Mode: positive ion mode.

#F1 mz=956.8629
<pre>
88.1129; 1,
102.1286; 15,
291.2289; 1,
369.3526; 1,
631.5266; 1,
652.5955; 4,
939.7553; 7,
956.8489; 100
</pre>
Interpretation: Ion formula probably C61H114NO6+. A better scan would help confirm this. Confidence 0.70. RT = 618 s.
Assigned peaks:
- 369.3526 C27H45+

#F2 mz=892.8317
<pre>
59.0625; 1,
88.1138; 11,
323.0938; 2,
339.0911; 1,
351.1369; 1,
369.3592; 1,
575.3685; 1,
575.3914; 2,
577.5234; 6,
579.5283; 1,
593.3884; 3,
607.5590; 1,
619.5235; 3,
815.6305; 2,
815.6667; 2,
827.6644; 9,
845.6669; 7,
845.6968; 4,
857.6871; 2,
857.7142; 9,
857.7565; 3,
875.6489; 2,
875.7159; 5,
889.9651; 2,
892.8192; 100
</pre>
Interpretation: Ion formula probably C56H110NO6+. A better scan would help confirm this. RT = 626 s

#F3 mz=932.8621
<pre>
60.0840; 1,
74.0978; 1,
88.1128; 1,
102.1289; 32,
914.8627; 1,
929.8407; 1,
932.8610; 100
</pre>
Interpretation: Ion formula probably C59H114NO6+. A better scan would help confirm this. Confidence 0.79. RT = 627 s

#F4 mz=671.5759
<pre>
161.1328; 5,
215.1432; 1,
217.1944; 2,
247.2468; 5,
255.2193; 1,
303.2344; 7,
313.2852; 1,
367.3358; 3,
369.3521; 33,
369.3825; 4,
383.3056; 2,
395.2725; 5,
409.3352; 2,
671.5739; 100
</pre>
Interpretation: Tentatively the lipid CE 20:5 (C47H74O2, [M+H]+). Confidence 0.64. RT = 628 s.
Assigned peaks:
- 161.1328 C12H17+
- 303.2344 C20H31O2+
- 367.3358 C27H43+
- 369.3521 C27H45+
- 671.5739 C47H75O2+ precursor

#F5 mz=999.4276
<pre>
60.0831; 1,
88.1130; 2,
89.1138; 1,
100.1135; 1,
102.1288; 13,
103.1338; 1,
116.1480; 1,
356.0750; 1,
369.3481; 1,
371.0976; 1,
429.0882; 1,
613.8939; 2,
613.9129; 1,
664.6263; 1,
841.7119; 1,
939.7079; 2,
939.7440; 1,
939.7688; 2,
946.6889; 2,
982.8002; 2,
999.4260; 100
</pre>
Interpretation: Low-mass fragments fit 102.1288 C6H16N+, 88.1130 C5H14N+. RT = 632 s

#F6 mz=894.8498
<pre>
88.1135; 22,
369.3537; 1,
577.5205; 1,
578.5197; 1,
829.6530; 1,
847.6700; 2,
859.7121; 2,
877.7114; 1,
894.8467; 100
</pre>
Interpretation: Composition C56H112NO6+; not identified further. A better scan would help confirm this. RT = 637 s

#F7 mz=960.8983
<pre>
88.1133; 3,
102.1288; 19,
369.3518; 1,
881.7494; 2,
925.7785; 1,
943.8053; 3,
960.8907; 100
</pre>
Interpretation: Low-mass fragments fit 102.1288 C6H16N+, 88.1133 C5H14N+. RT = 642 s

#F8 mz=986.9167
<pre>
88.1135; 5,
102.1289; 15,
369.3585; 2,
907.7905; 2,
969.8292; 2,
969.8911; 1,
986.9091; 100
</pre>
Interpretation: Ion formula probably C63H120NO6+. A better scan would help confirm this. Confidence 0.71. RT = 645 s.
Assigned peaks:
- 969.8911 C63H117O6+ (NH3 lost)
- 986.9091 C63H120NO6+ precursor

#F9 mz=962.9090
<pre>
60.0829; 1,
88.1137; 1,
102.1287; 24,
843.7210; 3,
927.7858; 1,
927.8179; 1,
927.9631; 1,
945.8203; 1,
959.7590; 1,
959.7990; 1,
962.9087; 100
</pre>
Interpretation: Ion formula probably C61H120NO6+. A better scan would help confirm this. Confidence 0.71. RT = 652 s

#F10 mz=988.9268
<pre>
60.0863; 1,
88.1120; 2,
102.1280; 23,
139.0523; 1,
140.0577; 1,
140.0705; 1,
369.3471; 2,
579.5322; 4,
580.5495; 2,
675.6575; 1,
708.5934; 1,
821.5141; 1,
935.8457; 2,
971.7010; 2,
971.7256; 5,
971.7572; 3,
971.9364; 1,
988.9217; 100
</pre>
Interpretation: Low-mass fragments fit 102.1280 C6H16N+, 88.1120 C5H14N+. RT = 655 s

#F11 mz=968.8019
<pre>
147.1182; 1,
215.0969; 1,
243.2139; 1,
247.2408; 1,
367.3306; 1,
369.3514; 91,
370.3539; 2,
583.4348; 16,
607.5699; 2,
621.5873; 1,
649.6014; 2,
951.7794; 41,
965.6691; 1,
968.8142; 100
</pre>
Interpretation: Ion formula probably C64H106NO5+. Confidence 0.56. RT = 673 s.
Assigned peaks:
- 369.3514 C27H45+
- 583.4348 C37H59O5+
- 951.7794 C64H103O5+ (NH3 lost)
- 968.8142 C64H106NO5+ precursor

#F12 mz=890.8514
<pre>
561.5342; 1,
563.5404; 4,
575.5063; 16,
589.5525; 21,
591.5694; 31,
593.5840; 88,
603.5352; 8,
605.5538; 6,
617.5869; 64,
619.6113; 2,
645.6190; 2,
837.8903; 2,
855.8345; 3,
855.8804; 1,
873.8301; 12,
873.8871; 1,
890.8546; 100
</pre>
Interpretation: Composition C57H112NO5+; not identified further. A better scan would help confirm this. RT = 677 s

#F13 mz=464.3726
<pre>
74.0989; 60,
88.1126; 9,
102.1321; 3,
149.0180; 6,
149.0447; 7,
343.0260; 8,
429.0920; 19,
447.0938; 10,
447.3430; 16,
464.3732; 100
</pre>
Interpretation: Composition C28H50NO4+; not identified further. A better scan would help confirm this. RT = 679 s

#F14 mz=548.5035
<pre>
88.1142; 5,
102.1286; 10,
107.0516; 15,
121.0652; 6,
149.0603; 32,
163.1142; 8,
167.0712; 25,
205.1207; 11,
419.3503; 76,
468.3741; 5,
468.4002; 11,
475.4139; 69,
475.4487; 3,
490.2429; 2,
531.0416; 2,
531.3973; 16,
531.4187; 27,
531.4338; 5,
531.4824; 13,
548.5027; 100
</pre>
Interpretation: Composition C35H66NO3+; not identified further. A better scan would help confirm this. RT = 679 s

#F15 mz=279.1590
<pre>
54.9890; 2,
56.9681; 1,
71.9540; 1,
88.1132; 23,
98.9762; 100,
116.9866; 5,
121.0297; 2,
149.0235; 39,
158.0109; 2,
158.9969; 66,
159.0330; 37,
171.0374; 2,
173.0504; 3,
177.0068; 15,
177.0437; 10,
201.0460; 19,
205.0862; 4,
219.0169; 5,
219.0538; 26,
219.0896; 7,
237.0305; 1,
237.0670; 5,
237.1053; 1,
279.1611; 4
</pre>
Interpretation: Probably not a sample metabolite as such: calcium adduct ion, CaC10H27N2O4+. Confidence 0.73. RT = 686 s

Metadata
Sample origin: Rattus norvegicus
Treatment: caloric restriction 40%
Time: 52 weeks of diet
Method: reversed phase LC-QTOF
Material: plasma
Genotype: low capacity runner
Feeding state: Fed
Project: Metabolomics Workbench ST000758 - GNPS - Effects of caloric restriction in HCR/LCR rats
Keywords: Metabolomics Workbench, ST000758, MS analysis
